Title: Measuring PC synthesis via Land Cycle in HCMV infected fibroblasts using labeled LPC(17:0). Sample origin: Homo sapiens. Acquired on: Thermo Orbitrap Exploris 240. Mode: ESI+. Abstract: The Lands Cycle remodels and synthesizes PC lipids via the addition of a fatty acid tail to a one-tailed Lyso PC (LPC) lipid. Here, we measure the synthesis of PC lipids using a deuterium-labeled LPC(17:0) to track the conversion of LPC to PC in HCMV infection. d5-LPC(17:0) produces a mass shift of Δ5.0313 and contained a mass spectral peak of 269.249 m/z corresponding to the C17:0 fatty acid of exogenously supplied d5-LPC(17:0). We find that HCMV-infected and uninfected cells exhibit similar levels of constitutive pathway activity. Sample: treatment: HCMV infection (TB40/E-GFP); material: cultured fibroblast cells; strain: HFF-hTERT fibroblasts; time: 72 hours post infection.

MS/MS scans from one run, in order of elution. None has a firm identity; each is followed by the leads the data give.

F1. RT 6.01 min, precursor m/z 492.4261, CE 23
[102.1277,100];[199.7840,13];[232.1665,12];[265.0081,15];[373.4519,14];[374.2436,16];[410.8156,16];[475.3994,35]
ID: Mass differences fit NH3 to 475.3994. Formula candidates: C27H58NO6+ 0.79. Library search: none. The spectrum may be mixed.

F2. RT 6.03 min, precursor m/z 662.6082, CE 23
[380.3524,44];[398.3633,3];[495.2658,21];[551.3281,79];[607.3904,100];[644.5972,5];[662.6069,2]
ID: The ion is C42H80NO4+. Some main peaks are unassigned, so the spectrum may be mixed.

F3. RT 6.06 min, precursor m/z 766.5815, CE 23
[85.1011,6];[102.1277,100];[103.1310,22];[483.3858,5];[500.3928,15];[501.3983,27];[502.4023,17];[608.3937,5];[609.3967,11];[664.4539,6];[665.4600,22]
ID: No formula scored well. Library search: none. The spectrum may be mixed.

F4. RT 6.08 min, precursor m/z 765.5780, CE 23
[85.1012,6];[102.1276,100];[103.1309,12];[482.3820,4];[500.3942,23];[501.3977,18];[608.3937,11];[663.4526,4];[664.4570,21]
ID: No formula scored well. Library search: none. The spectrum may be mixed.

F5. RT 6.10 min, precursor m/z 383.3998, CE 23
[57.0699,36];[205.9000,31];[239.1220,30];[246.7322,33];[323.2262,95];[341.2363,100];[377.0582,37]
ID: Tentative composition C24H51N2O+. This ion alone may not settle the call. Some main peaks are unassigned, so the spectrum may be mixed.

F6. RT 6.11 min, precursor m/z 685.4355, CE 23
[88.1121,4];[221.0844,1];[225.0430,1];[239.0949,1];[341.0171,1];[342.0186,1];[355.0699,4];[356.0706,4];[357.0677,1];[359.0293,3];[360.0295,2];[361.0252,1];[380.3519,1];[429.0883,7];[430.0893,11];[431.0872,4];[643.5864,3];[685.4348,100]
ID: Likely siloxane background ion. (p = 0.95) The spectrum may be mixed.

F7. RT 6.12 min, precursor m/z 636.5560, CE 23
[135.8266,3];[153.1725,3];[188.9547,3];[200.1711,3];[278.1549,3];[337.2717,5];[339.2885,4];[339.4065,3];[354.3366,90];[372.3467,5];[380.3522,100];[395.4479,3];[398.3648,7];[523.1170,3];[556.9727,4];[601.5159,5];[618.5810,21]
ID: Tentative composition C39H74NO5+. Likely class: Glycerolipids. (p = 0.85).
Peak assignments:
  339.2885 C21H39O3+
  354.3366 C22H44NO2+
  372.3467 C22H46NO3+
  380.3522 C24H46NO2+

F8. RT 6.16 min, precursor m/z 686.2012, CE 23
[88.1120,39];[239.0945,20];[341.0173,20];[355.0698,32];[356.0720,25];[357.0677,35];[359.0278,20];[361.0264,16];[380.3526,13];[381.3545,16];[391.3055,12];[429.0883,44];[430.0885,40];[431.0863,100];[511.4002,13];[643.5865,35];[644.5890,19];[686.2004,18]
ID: No formula scored well. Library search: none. The spectrum may be mixed.

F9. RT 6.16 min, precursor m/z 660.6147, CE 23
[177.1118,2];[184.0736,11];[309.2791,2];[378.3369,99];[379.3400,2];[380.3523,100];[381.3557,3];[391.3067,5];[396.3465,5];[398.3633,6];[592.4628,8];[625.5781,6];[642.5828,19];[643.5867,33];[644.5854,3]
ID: Mass differences fit NH3 to 643.5867. Formula candidates: C39H82NO6+ 0.26. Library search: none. The spectrum may be mixed.

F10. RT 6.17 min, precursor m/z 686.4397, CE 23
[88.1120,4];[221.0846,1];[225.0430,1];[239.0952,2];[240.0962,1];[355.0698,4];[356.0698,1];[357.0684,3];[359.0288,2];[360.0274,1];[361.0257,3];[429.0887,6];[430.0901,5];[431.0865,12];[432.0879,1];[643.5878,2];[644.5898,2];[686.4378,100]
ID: No formula scored well. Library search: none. The spectrum may be mixed.

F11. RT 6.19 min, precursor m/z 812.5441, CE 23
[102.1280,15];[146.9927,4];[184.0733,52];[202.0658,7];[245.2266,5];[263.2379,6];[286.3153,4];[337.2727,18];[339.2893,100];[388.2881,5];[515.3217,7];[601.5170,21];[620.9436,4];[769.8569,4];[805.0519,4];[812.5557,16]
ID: Ion C44H79NO10P+, likely [M+H]+ of C44H78NO10P; structure open. (p = 0.76).
Peak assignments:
  102.1280 C6H16N+
  184.0733 C5H15NO4P+
  202.0658 C15H8N+
  245.2266 C18H29+
  337.2727 C21H37O3+
  339.2893 C21H39O3+
  601.5170 C39H69O4+

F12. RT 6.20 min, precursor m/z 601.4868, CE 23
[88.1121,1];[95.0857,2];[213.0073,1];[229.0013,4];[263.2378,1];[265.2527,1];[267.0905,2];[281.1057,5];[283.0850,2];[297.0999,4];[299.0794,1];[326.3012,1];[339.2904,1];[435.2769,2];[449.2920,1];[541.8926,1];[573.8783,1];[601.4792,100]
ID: No formula scored well. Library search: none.

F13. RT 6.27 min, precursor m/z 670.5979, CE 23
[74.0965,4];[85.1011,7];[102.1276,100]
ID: Tentative composition C40H80NO6+. (p = 0.51).
Peak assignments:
  74.0965 C4H12N+
  85.1011 C6H13+
  102.1276 C6H16N+

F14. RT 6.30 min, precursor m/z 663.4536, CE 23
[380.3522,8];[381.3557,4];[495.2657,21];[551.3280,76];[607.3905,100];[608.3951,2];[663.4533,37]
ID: Likely Tris(2,4-di-tert-butylphenyl)phosphate, CC(C)(C)c1ccc(OP(=O)(Oc2ccc(C(C)(C)C)cc2C(C)(C)C)Oc2ccc(C(C)(C)C)cc2C(C)(C)C)c(C(C)(C)C)c1 (C42H63O4P, [M+H]+). (p = 0.78).
Peak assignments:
  495.2657 C30H40O4P+
  551.3280 C34H48O4P+
  607.3905 C38H56O4P+
  663.4533 C42H64O4P+ precursor
Ranked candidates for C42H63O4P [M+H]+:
  Tris(2,4-di-tert-butylphenyl)phosphate, CC(C)(C)c1ccc(OP(=O)(Oc2ccc(C(C)(C)C)cc2C(C)(C)C)Oc2ccc(C(C)(C)C)cc2C(C)(C)C)c(C(C)(C)C)c1 78%
  other 22%

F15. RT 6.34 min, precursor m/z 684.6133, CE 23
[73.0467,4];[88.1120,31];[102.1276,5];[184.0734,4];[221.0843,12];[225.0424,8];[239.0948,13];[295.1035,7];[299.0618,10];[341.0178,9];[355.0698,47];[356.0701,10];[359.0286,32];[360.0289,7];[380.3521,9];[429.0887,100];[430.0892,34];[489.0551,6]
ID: Likely siloxane background ion. (p = 0.95) The spectrum may be mixed.

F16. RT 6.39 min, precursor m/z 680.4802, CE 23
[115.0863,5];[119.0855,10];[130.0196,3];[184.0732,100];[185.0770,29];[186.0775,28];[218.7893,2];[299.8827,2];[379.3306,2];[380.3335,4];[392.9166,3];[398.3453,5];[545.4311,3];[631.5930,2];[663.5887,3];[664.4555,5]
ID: No formula scored well. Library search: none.

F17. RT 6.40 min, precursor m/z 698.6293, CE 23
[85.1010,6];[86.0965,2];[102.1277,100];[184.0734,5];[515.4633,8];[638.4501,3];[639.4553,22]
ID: Formula candidates: C42H84NO6+ 0.92. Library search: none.

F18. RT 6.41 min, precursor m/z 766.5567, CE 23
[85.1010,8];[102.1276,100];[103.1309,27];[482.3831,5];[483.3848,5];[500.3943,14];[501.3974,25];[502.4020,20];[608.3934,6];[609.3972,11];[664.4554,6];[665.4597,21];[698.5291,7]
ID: Tentative composition C40H81NO10P+. This scan alone may not settle the call. (p = 0.76) The spectrum may be mixed.
Peak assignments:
  85.1010 C6H13+
  102.1276 C6H16N+
  482.3831 C28H52NO5+
  500.3943 C28H54NO6+
  502.4020 C28H57NO4P+
  608.3934 C30H59NO9P+
  664.4554 C34H67NO9P+

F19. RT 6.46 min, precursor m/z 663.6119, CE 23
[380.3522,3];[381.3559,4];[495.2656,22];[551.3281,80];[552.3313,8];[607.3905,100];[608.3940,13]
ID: The ion is C42H80NO4+. What was isolated is the M+1 isotope of that ion. The spectrum may be mixed.

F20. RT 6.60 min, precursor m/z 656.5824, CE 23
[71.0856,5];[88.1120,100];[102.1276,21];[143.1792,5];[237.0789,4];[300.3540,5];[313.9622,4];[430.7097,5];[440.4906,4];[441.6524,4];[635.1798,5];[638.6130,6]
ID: Tentative composition C39H78NO6+. (p = 0.61).
Peak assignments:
  71.0856 C5H11+
  143.1792 C10H23+

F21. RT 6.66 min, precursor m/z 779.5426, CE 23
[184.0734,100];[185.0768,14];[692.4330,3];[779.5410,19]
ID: Probably PC 36:6, C44H76NO8P, as [M+H]+. What was isolated is the M+1 isotope of that ion. (p = 0.84)

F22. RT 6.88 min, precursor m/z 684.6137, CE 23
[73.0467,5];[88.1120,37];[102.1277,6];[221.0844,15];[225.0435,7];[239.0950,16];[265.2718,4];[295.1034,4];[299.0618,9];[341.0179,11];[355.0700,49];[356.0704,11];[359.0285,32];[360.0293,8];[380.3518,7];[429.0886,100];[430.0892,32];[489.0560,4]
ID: Likely siloxane background ion. (p = 0.95) The spectrum may be mixed.

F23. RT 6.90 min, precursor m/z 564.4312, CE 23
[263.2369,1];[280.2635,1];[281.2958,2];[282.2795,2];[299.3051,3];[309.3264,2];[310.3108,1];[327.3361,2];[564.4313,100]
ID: The ion is C30H62NO6S+. This scan alone may not settle the call.

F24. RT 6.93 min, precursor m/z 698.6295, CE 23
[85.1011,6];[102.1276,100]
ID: Tentative composition C42H84NO6+. (p = 0.87).
Peak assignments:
  85.1011 C6H13+

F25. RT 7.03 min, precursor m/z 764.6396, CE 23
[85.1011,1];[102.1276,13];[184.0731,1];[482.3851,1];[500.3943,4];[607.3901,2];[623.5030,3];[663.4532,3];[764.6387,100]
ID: Tentative composition C46H86NO7+. This spectrum alone may not be enough to confirm it. (p = 0.73).
Peak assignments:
  85.1011 C6H13+
  482.3851 C28H52NO5+
  500.3943 C28H54NO6+
  764.6387 C46H86NO7+ precursor
